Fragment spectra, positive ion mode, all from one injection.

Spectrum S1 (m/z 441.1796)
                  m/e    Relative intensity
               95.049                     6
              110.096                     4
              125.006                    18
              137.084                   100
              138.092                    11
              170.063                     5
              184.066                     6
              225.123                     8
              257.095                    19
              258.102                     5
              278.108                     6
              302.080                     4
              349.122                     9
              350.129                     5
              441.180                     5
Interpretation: Fragments with one fitting formula: 138.092 C8H12NO+, 95.049 C6H7O+. Ranked ion formulas (unconfirmed): C19H29N4O6S+ 0.09. Retention 1.6 min.

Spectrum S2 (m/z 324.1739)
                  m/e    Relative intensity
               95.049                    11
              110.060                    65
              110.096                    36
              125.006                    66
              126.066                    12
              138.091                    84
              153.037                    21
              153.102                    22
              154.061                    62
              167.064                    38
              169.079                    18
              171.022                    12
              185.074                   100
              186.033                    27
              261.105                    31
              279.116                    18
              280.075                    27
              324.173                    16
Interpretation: Losses from the precursor: C2H7N to 279.116. Ranked ion formulas (unconfirmed): C16H26N3O2S+ 0.83. If right, neutral C16H25N3O2S, [M+H]+. Assuming C16H26N3O2S+: fragments: 279.116 C14H19N2O2S+, 261.105 C14H17N2OS+, 186.033 C6H8N3O2S+, 185.074 C8H13N2OS+, 169.079 C8H13N2S+, 167.064 C8H11N2S+, 154.061 C6H8N3O2+, 153.102 C8H13N2O+, 153.037 C8H9OS+, 138.091 C8H12NO+, 126.066 C5H8N3O+, 125.006 C6H5OS+, 110.096 C7H12N+, 110.060 C6H8NO+, 95.049 C6H7O+. Retention 1.6 min.

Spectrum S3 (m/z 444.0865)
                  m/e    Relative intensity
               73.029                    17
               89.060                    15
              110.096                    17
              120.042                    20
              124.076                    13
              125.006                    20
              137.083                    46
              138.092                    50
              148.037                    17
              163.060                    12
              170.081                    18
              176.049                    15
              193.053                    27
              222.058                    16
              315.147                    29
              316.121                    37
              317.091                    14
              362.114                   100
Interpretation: Fragments with one fitting formula: 138.092 C8H12NO+, 124.076 C7H10NO+, 110.096 C7H12N+, 89.060 C4H9O2+, 73.029 C3H5O2+. Commonly read as 89.060 (polyethylene glycol unit), though other structures fit. Ranked ion formulas (unconfirmed): C18H23NO8PS+ 0.20. Retention 1.6 min.

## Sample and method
Sample origin: Homo sapiens
Instrument: Q Exactive
Study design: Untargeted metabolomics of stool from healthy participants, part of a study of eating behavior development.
This injection: method: C18 RP-UHPLC, Q Exactive, positive mode; clinical group: healthy; extract: ethanol-water (9:1); material: stool
Title: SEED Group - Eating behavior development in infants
